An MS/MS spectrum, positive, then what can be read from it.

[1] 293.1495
293.1483 / 100% (C15H21N2O4+ (precursor)),
275.1397 / 13% (C15H19N2O3+ loss of H2O),
275.1030 / 13%,
247.1084 / 11% (C13H15N2O3+ loss of C2H6O),
180.1026 / 5% (C10H14NO2+),
136.0756 / 4% (C8H10NO+),
201.0917 / 4% (C13H13O2+ loss of C2H8N2O2),
247.1445 / 3% (C14H19N2O2+ loss of CH2O2),
203.0813 / 3% (C11H11N2O2+ loss of C4H10O2),
233.0922 / 3% (C12H13N2O3+ loss of C3H8O),
232.1332 / 3% (C14H18NO2+ loss of CH3NO2),
205.0874 / 3%,
265.1197 / 3%,
101.0600 / 3% (C5H9O2+),
173.0960 / 3% (C12H13O+),
187.0756 / 3% (C12H11O2+),
149.0596 / 3% (C9H9O2+),
203.1067 / 3% (C13H15O2+ loss of C2H6N2O2),
177.0918 / 3% (C11H13O2+),
145.0656 / 3% (C10H9O+),
249.1236 / 3% (C13H17N2O3+ loss of C2H4O),
64.9856 / 3%,
276.0872 / 3%,
234.0990 / 3% (C12H14N2O3+•),
230.1168 / 3% (C14H16NO2+ loss of CH5NO2),
85.0288 / 3% (C4H5O2+),
112.0760 / 3% (C6H10NO+),
158.0598 / 3% (C10H8NO+),
109.0761 / 2% (C6H9N2+),
141.1828 / 2%,
103.9800 / 2%,
105.8795 / 2%,
150.1903 / 2%,
108.8437 / 2%,
66.0280 / 2%,
79.9943 / 2%
Result: Likely formula C15H20N2O4 ([M+H]+, ion C15H21N2O4+). Retention time: 4.4 min.

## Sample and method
Listed for the study as a whole: Synechococcus, environmental samples
Mass spectrometer: Q Exactive
Preparation in this study: Positive mode LC-MS/MS on a Q Exactive; marine dissolved organic matter and algal extracts.
Sample metadata: method: positive mode MS/MS, Q Exactive
Dataset: DOM Interlab-LCMS 2021 - lab22
